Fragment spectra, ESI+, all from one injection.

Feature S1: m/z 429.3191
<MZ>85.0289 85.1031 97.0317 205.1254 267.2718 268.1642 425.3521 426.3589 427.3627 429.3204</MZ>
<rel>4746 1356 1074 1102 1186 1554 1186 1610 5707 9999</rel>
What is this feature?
Fragments with one fitting formula: 85.0289 C4H5O2+. No formula scored well. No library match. RT 6.5 min.

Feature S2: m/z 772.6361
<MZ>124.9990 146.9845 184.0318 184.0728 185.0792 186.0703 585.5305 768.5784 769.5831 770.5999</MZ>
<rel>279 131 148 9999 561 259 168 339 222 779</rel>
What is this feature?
A weak lead: SM 38:3;O2, C43H83N2O6P, [M+NH4]+. This scan alone may not settle the call. Confidence 0.54. RT 6.6 min.

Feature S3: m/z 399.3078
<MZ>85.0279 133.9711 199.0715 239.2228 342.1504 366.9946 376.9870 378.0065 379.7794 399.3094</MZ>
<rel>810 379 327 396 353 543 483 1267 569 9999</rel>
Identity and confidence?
Ion formula probably C21H44NaO5+. This ion alone may not settle the call. RT 6.6 min.

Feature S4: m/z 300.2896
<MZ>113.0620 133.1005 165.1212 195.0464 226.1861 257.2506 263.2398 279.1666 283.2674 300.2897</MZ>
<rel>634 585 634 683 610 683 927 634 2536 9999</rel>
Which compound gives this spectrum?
Ion formula probably C18H38NO2+. RT 6.6 min.

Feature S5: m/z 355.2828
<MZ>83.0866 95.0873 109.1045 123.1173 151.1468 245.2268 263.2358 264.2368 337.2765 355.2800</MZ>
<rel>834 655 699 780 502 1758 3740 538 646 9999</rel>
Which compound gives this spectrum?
Fragments with one fitting formula: 123.1173 C9H15+, 83.0866 C6H11+. Candidate ion formulas, none certain: C21H39O4+ (score 0.27, explains 40%). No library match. RT 6.6 min.

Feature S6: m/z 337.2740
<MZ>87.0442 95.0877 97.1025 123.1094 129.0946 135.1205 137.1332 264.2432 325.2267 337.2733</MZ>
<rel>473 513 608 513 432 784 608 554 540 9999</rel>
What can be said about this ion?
Ion formula C21H37O3+; adduct and structure open. RT 6.7 min.

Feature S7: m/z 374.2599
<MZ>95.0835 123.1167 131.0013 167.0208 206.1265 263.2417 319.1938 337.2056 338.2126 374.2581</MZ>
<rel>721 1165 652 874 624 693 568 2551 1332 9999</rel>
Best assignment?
Fragments with one fitting formula: 123.1167 C9H15+. No formula scored well. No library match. RT 6.7 min.

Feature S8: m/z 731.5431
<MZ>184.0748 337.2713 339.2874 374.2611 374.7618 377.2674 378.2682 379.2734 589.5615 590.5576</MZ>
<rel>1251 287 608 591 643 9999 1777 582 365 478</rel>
<label>"" "" "C19H40NaO3+" "" "" "" "" "" "" ""</label>
Which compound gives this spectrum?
Ion formula C42H76NaO8+; adduct and structure open. This scan alone may not settle the call. Confidence 0.97. RT 6.7 min.

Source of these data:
Organism or sample type: Homo sapiens
Acquired on: impact
Extract: ethanol-water (9:1)
Clinical group: healthy
Method: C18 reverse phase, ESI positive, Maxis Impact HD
Time: day 2
Material: feces
Data set: Malawi Legume Study
Repository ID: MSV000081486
